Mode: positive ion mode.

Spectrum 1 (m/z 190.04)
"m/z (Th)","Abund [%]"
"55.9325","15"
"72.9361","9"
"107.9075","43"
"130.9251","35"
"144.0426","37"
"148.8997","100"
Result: Likely inorganic or metal-containing ion. It comes off at 9.8 min.

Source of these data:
Acquired on: ABI Sciex 5600 TripleTOF
Study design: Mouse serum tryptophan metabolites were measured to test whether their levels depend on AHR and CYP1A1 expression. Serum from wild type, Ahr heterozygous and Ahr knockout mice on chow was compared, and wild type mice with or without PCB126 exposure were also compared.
Run type: standard
Run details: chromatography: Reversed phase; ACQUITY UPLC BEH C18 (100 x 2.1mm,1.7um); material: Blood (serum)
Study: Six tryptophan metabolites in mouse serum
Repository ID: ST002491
